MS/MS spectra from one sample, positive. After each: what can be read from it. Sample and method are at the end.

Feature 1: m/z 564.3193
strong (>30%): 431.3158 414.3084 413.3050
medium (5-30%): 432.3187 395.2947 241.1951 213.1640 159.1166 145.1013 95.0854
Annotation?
C27H50NO9S+; most likely C27H46O9S as [M+NH4]+. No structure assigned. Retention time: 236 s.

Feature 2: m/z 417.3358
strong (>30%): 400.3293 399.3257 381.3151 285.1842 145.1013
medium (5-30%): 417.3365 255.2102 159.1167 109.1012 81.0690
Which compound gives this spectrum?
C27H45O3+; most likely C27H48O5 as [M+H-2H2O]+. No structure assigned. (p = 0.84). Retention time: 236 s.
Candidates, with the chance of each: 5beta-Bufol, CC(CCCC(C)(O)CO)C1CCC2C3C(O)CC4CC(O)CCC4(C)C3CC(O)C12C as [M+H-2H2O]+ (10%); Secalciferol, C=C1CCC(O)CC1=CC=C1CCCC2(C)C1CCC2C(C)CCC(O)C(C)(C)O as [M+H]+ (8%); 5b-Cholestane-3a,7a,12a,24,25-pentol, CC(CCC(O)C(C)(C)O)C1CCC2C3C(O)CC4CC(O)CCC4(C)C3CC(O)C12C as [M+H-2H2O]+ (5%); none of these (77%)
Peaks: 417.3365: C27H45O3+ precursor; 399.3257: C27H43O2+ loss of H2O; 381.3151: C27H41O+ loss of 2 H2O; 255.2102: C19H27+ loss of C8H18O3; 159.1167: C12H15+; 145.1013: C11H13+; 109.1012: C8H13+; 81.0690: C6H9+

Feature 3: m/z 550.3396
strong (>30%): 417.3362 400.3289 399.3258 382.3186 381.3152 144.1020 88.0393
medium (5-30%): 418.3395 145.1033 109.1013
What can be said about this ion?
Composition C27H52NO8S+; not identified further. Retention time: 236 s.

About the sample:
Organism: Mus musculus
Acquired on: Q-Exactive
Study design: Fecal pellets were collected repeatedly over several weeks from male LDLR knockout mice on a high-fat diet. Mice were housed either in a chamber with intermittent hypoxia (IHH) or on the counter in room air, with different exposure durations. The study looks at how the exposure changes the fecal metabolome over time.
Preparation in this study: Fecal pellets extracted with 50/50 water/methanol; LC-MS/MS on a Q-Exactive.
Cage: 1
Time: collection 12
Medium: high-fat diet
Dose: 8 weeks
Extract: 50/50 water/methanol
Setting: In chamber
Genotype: LDLR knockout
Treatment: intermittent hypoxia (IHH)
Material: feces
Latitude and longitude as deposited: 32.84 N, 117.26 W
Project: Mouse Fecal Metabolites
MassIVE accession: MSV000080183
